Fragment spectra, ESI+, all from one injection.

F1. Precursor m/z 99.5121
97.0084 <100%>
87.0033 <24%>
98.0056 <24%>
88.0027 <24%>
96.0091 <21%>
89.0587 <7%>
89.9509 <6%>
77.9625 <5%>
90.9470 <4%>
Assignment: Formula: undetermined. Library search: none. Eluted at 6.4 min.

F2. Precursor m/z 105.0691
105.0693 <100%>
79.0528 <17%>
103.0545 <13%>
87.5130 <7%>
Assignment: Composition C8H9+; not identified further. Eluted at 0.7 min.

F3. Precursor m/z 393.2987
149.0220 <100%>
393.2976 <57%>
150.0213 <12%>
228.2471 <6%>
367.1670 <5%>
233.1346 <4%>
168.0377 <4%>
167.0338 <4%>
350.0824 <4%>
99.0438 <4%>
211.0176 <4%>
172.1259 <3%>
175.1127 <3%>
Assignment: Likely formula C22H42O4 ([M+Na]+, ion C22H42NaO4+). Eluted at 7.8 min.

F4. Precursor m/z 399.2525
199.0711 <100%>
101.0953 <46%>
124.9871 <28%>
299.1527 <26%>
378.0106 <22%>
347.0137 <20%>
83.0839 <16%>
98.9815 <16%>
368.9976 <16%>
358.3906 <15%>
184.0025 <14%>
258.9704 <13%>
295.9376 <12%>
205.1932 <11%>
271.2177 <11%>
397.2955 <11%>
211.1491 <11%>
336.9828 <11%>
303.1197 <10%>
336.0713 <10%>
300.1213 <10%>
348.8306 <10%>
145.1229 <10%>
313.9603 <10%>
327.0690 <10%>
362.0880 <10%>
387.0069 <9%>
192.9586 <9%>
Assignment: [M+H]+ of C18H39O7P; best candidate, uncertain: Tri(butoxyethyl)phosphate, CCCCOCCOP(=O)(OCCOCCCC)OCCOCCCC. Eluted at 5.0 min.

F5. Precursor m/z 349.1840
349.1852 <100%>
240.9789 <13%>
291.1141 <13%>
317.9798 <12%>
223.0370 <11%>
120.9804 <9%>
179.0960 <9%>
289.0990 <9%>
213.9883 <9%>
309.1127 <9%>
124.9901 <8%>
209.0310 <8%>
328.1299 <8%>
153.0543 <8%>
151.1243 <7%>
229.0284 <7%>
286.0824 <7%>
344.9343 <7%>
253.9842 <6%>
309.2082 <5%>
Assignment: Composition C14H30NaO8+; not identified further. This ion alone may not settle the call. Eluted at 2.3 min.

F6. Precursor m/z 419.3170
149.0224 <100%> "C8H5O3+"
85.1019 <20%> "C6H13+"
150.0255 <19%>
184.8901 <11%>
419.3150 <9%> "C26H43O4+ precursor"
118.0833 <8%>
378.9379 <8%>
99.0485 <7%>
82.9454 <7%>
389.3213 <6%>
127.1481 <6%> "C9H19+"
180.0679 <6%>
293.1771 <6%> "C17H25O4+"
371.1837 <5%>
167.0373 <5%>
248.0871 <5%>
251.0864 <5%>
355.8293 <5%>
417.1924 <5%>
371.2442 <4%>
80.9506 <4%>
195.0787 <4%> "C14H11O+"
155.0641 <4%>
327.8222 <4%>
350.8243 <4%>
365.2390 <4%>
251.0706 <3%>
370.8083 <3%>
Assignment: Likely formula C26H42O4 ([M+H]+, ion C26H43O4+). Likely class: Benzene and substituted derivatives. Eluted at 8.3 min.

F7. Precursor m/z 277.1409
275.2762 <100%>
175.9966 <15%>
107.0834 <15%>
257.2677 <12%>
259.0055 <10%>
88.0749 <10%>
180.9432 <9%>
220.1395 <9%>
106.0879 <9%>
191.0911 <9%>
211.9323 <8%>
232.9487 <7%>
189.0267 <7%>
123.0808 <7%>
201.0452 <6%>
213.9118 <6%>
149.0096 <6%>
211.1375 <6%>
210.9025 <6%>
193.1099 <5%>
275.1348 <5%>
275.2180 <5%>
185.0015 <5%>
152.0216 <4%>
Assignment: Tentative composition C14H22NaO4+. This ion alone may not settle the call. Some main peaks are unassigned, so the spectrum may be mixed. Eluted at 3.4 min.

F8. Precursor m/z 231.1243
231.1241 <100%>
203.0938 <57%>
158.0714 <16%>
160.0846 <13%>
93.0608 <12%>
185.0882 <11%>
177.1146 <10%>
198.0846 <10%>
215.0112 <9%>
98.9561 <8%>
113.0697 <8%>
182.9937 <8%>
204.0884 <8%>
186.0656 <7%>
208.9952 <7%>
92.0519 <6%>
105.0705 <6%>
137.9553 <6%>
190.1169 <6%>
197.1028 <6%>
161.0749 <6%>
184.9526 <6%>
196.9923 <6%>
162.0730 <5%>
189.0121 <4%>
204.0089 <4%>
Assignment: Mass differences fit C2H4 to 203.0938, C2H7N to 186.0656. Formula: undetermined. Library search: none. Eluted at 2.3 min.

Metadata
Mass spectrometer: maXis 4G
Run type: blank
Title: AMG Bloom Attack
Accession: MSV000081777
